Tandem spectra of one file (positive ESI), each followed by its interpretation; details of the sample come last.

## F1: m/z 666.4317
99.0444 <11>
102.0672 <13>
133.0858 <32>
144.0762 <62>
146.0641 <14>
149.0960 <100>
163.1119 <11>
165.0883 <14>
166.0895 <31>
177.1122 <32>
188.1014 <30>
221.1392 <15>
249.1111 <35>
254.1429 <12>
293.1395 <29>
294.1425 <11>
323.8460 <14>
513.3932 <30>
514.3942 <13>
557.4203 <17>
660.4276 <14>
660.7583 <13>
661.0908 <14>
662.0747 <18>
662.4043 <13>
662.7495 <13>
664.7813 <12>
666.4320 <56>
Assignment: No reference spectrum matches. Formula: undetermined. Small ions: 163.1119 C11H15O+, 144.0762 C5H10N3O2+, 99.0444 C5H7O2+. tR 713 s.

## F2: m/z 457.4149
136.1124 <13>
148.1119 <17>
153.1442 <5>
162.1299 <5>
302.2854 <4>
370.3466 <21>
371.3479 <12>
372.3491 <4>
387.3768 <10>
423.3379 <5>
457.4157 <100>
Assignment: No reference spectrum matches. Formula candidates: C30H53N2O+ (score 0.46, explains 55%). Small ions: 148.1119 C10H14N+, 136.1124 C9H14N+. tR 674 s.

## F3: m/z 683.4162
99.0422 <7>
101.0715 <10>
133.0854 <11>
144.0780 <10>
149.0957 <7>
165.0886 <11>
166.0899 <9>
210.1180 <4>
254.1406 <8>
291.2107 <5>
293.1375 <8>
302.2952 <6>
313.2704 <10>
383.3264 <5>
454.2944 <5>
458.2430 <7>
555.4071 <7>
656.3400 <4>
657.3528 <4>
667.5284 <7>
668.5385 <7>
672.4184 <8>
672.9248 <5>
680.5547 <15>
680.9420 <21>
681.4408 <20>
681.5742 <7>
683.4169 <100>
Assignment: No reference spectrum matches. Formula: undetermined. Small ions: 101.0715 C4H9N2O+. tR 700 s.

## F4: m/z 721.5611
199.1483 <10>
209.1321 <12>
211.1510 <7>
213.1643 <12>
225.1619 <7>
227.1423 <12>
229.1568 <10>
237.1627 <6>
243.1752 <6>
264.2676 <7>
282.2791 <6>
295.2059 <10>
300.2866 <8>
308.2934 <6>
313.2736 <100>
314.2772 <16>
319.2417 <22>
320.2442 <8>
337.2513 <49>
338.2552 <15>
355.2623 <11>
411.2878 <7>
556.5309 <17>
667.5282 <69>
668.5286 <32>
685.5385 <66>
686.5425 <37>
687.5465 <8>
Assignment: Peaks explained: 667.5282 C43H71O5+, 313.2736 C19H37O3+. Likely formula C43H76O8 ([M+H]+, ion C43H77O8+). Estimated probability 0.74. tR 701 s.
Structure candidates for C43H76O8 [M+H]+, most likely first: CCCCCCCCCCCCCCCC(=O)OCC(CO)OC(=O)CCC(C)C1CCC2C3C(O)CC4CC(O)CCC4(C)C3CC(O)C12C (in silico), p=5% | CCCCCCCCCCCCCCCC(=O)OC(CO)COC(=O)CCC(C)C1CCC2C3C(O)CC4CC(O)CCC4(C)C3CC(O)C12C (in silico), p=5% | CCCCCCCCCCCCCCCC(=O)OCC(O)COC(=O)CCC(C)C1CCC2C3C(O)CC4CC(O)CCC4(C)C3CC(O)C12C (in silico), p=3% | something else, p=87%

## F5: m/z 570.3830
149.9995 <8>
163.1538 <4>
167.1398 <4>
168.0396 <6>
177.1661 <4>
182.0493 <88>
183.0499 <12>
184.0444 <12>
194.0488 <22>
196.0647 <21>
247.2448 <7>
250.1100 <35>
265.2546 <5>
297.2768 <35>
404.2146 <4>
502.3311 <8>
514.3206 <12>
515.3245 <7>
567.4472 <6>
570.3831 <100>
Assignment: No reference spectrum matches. Formula: undetermined. Losses from the precursor: C4H8 to 514.3206. Small ions: 168.0396 C6H6N3O3+. tR 659 s.

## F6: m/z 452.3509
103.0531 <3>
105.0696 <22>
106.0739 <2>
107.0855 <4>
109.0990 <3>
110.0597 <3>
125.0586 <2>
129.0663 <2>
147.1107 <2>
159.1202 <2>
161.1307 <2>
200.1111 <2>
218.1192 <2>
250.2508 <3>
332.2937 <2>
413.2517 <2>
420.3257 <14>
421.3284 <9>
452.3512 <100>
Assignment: Composition C30H46NO2+; not identified further. This scan alone may not settle the call. Estimated probability 0.92. tR 687 s.

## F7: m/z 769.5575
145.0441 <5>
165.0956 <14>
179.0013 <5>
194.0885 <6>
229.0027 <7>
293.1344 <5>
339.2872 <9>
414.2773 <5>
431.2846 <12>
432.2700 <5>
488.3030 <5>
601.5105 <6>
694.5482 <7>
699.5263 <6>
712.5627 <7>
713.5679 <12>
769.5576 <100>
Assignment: Ion formula probably C45H78NaO8+. This ion alone may not settle the call. tR 706 s.

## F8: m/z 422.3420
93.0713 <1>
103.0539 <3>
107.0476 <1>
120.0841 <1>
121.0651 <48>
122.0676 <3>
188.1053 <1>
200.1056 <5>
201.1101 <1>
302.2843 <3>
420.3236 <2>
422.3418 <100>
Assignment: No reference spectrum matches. Formula candidates: C29H44NO+ (score 0.86, explains 62%). Under C29H44NO+: fragment formulas: 200.1056 C13H14NO+, 121.0651 C8H9O+. tR 674 s.

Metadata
Organism or sample type: Homo sapiens
Acquired on: maXis
Study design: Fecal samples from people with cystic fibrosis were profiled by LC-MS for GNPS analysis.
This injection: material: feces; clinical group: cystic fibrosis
Project: CF Fecal study
Repository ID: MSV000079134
